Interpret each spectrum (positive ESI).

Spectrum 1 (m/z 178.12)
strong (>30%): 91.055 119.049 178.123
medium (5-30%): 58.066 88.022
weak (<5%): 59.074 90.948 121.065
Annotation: Not annotated. RT = 0.3 min

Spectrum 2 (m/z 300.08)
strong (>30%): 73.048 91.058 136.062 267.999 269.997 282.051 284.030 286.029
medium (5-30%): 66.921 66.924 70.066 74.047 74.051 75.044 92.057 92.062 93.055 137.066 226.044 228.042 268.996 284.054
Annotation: Not annotated. RT = 0.9 min

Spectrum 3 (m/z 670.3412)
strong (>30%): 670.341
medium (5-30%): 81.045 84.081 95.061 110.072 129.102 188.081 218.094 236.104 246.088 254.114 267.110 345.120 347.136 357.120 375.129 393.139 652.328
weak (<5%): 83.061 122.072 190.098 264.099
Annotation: Not annotated. RT = 1.9 min

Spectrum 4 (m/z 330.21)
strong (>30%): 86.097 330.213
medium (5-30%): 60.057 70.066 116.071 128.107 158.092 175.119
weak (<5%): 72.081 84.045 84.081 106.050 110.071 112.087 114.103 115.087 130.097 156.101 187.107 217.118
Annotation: No annotation. RT = 1.5 min

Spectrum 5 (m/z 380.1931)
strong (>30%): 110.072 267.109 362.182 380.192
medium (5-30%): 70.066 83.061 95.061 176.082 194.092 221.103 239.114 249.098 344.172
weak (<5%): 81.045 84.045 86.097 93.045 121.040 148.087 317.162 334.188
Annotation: Not annotated. RT = 1.8 min

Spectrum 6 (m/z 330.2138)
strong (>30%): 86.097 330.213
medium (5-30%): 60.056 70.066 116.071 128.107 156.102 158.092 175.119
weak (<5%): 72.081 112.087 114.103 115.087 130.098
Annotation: Not annotated. RT = 1.5 min

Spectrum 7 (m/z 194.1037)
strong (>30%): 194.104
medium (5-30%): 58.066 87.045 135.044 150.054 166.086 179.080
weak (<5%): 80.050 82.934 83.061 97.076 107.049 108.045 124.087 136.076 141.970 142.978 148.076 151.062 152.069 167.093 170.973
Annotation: Unassigned. RT = 1.7 min

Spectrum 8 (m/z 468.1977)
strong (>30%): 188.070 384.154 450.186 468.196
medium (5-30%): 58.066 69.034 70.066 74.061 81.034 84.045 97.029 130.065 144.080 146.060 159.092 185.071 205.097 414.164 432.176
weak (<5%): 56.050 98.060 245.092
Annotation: Not annotated. RT = 1.9 min

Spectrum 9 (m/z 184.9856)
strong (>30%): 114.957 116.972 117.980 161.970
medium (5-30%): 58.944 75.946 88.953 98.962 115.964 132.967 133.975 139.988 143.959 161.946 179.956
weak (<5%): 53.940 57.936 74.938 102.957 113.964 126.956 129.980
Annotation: Reads as inorganic or metal-containing ion. Confidence 0.80. RT = 0.2 min

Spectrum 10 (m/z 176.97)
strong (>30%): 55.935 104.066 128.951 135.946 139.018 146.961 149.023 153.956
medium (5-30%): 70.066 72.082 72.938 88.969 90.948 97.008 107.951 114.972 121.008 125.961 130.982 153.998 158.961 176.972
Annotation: Reads as inorganic or metal-containing ion. Confidence 0.80. RT = 0.3 min

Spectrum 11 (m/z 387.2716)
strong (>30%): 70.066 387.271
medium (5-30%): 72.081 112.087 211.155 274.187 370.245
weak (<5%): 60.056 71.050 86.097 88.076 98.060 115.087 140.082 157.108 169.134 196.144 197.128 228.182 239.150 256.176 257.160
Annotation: Not annotated. RT = 2.0 min

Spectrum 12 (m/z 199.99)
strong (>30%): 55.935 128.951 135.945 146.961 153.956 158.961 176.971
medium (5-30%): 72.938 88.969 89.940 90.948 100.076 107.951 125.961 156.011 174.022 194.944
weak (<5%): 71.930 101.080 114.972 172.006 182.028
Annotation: Reads as inorganic or metal-containing ion. Confidence 0.80. RT = 1.5 min

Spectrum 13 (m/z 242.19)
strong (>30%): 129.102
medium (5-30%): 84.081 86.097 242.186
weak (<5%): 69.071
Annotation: No annotation. RT = 1.9 min

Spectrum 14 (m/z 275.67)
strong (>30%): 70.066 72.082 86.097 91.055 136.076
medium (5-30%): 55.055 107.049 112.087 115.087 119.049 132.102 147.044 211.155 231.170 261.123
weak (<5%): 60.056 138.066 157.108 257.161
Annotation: Unknown. RT = 2.0 min

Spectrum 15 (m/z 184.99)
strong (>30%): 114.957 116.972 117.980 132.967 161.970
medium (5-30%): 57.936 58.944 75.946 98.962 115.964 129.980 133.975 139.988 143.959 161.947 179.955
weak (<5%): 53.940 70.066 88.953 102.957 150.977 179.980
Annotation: Reads as inorganic or metal-containing ion. Confidence 0.80. RT = 0.9 min

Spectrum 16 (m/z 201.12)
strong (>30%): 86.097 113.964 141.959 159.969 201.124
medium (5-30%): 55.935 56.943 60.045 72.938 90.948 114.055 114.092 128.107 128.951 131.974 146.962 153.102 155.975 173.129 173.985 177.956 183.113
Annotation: No confident match or formula. RT = 0.8 min

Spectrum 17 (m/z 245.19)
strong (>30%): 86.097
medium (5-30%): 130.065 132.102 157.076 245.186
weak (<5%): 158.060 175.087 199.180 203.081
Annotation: Unassigned. RT = 1.8 min

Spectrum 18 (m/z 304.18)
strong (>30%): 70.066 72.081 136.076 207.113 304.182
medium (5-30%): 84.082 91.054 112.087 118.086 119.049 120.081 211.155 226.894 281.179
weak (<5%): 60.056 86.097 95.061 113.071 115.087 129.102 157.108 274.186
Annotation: Not annotated. RT = 2.0 min

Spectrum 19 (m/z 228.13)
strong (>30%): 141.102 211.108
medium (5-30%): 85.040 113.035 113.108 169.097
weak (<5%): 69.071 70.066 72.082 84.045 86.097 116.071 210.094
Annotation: Not annotated. RT = 0.8 min

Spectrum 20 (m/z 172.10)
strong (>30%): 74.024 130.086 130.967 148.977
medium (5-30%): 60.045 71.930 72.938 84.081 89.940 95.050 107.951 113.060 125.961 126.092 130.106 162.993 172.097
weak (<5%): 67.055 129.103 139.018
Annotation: Not annotated. RT = 0.9 min

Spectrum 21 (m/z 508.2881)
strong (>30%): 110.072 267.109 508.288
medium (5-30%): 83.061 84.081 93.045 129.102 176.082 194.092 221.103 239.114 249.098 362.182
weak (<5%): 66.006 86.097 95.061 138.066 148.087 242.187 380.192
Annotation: No confident match or formula. RT = 1.8 min

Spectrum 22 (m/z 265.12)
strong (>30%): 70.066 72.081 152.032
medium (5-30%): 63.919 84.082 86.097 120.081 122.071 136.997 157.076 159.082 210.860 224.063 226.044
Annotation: Unassigned. RT = 1.8 min

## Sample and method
Organism or sample type: Mortierella alpina
MS platform: Q Exactive Plus
Preparation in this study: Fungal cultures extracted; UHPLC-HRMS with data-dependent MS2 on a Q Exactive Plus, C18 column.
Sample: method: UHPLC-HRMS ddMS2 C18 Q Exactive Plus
Study: environmental fungi dataset 01
Tags: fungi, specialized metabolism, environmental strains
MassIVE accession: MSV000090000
